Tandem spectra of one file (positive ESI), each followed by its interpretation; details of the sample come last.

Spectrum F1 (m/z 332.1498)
90.976(0.04)
105.033(0.80) = C7H5O+ benzoyl
105.069(0.07) = C8H9+
106.036(0.05)
125.059(0.05) = C7H9O2+
149.058(1.00) = C9H9O2+ (piece *CCOC(=O)c1ccccc1)
150.062(0.13)
161.092(0.04)
201.030(0.04)
262.197(0.05)
ID: Likely Diethylene glycol dibenzoate, O=C(OCCOCCOC(=O)c1ccccc1)c1ccccc1 (C18H18O5, [M+NH4]+). This scan alone may not settle the call. tR 12.8 min.
Candidates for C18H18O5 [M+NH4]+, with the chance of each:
  Diethylene glycol dibenzoate, O=C(OCCOCCOC(=O)c1ccccc1)c1ccccc1 (0.73)
  not listed (0.27)

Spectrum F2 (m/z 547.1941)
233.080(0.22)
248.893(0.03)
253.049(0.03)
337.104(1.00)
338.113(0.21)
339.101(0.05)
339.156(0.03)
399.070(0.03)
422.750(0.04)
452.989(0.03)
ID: Ranked ion formulas (unconfirmed): C23H35N2O11S+ (score 0.22, explains 69%). tR 13.9 min.

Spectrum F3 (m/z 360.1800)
105.034(1.00) = C7H5O+
105.094(0.03)
106.039(0.11)
163.075(0.44) = C10H11O2+ loss of C10H15NO3
220.906(0.03)
342.257(0.03)
ID: Best ion formula, uncertain: C20H26NO5+. This scan alone may not settle the call. tR 13.5 min.

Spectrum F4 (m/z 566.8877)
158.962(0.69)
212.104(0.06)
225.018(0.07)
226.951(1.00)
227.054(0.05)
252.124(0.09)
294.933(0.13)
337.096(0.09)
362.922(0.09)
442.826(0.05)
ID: Reads as inorganic or metal-containing ion. This scan alone may not settle the call. tR 13.3 min.

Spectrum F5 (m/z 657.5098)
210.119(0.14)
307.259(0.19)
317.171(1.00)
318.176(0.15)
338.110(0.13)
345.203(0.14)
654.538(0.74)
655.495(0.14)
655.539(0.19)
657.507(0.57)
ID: No annotation. tR 12.8 min.

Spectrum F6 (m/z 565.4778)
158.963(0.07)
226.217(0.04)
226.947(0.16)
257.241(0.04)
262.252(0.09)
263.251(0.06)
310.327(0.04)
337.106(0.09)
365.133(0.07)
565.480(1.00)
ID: Best ion formula, uncertain: C33H66NaO5+. This ion alone may not settle the call. tR 13.0 min.

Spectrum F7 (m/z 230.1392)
107.061(0.75) = C6H7N2+ loss of C6H9N3
108.067(0.18)
124.087(1.00) = C6H10N3+ loss of C6H6N2
125.089(0.15)
140.058(0.22)
148.086(0.42) = C8H10N3+ loss of C4H6N2
149.079(0.32)
189.110(0.10)
190.094(0.11)
230.137(0.29) = precursor
ID: The ion is C12H16N5+. Likely class: Diazines. This scan alone may not settle the call. tR 13.2 min.

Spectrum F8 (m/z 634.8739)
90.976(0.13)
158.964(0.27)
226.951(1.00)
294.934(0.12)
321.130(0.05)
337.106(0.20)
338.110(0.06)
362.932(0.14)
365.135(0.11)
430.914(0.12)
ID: Reads as inorganic or metal-containing ion. tR 13.2 min.

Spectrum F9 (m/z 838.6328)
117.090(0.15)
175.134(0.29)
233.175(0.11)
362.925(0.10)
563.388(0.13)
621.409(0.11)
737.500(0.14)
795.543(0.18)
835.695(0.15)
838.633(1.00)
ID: Best ion formula, uncertain: C46H89NNaO10+. This ion alone may not settle the call. tR 12.7 min.

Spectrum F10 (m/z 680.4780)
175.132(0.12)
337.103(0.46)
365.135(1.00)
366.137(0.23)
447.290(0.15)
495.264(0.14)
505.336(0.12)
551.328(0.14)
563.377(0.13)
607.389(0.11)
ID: Best ion formula, uncertain: C42H67NO4P+. This scan alone may not settle the call. tR 12.8 min.

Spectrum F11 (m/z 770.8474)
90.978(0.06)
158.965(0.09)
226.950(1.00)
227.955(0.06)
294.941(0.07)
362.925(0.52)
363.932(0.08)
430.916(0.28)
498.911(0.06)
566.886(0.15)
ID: Reads as salt cluster ion (C11H7O18F6Na10+). This scan alone may not settle the call. tR 13.3 min.

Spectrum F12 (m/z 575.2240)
233.076(0.10)
236.962(0.08)
261.108(0.53) = C13H18NaO4+
267.162(0.08)
337.103(0.92) = C18H18NaO5+
338.111(0.16) = C18H19NaO5+•
365.134(1.00) = C20H22NaO5+
366.144(0.13)
417.082(0.10)
489.814(0.08)
ID: Ion C31H36NaO9+, likely [M+Na]+ of C31H36O9; structure open. tR 13.6 min.

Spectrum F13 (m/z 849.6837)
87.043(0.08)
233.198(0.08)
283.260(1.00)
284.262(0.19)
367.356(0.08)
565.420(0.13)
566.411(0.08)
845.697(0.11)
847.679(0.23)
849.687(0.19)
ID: Fragments with one fitting formula: 87.043 C4H7O2+. tR 13.0 min.

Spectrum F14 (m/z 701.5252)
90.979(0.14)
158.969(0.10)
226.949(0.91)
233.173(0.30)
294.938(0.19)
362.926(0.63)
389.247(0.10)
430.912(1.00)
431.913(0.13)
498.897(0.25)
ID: Unknown. tR 13.3 min.

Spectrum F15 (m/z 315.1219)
105.034(1.00) = C7H5O+
106.037(0.12)
149.060(0.73) = C9H9O2+ loss of C9H10O3
150.060(0.11)
ID: [M+H]+ of C18H18O5; best candidate, uncertain: Diethylene glycol dibenzoate, O=C(OCCOCCOC(=O)c1ccccc1)c1ccccc1. This scan alone may not settle the call. tR 13.6 min.
Candidates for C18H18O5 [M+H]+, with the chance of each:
  Diethylene glycol dibenzoate, O=C(OCCOCCOC(=O)c1ccccc1)c1ccccc1 (0.68)
  not listed (0.32)

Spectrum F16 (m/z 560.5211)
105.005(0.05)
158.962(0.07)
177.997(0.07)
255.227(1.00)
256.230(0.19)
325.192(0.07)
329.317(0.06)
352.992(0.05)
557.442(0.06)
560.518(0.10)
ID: Best ion formula, uncertain: C33H70NO5+. This scan alone may not settle the call. Much of the strong signal is not assigned to this ion. tR 12.9 min.

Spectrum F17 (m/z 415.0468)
105.035(0.29)
149.060(1.00) = C9H9O2+ (piece *c1ccccc1C(=O)OCC)
172.913(0.09)
194.950(0.10) = C3H2ClN3O3S+•
195.969(0.09)
230.992(0.10)
239.000(0.34)
283.025(0.18)
285.063(0.09)
353.060(0.09)
ID: Likely CCOC(=O)c1ccccc1S(=O)(=O)NC(=O)Nc1nc(Cl)cc(OC)n1 (C15H15ClN4O6S, [M+H]+). tR 13.5 min.
Candidates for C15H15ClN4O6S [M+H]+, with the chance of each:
  CCOC(=O)c1ccccc1S(=O)(=O)NC(=O)Nc1nc(Cl)cc(OC)n1 (0.83)
  not listed (0.17)

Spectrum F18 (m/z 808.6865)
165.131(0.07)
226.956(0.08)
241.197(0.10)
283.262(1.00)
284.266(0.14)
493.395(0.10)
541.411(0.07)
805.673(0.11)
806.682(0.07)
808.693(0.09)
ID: No annotation. tR 13.0 min.

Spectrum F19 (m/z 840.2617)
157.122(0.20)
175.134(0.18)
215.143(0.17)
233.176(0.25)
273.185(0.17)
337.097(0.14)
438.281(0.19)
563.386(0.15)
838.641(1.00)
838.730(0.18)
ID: Fragments with one fitting formula: 157.122 C9H17O2+. tR 12.9 min.

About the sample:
Species: Homo sapiens
MS platform: maXis
Study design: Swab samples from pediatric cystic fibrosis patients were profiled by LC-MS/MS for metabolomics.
Method: maXis LC-MS/MS
Clinical group: pediatric cystic fibrosis
Title: Pediatric CF samples
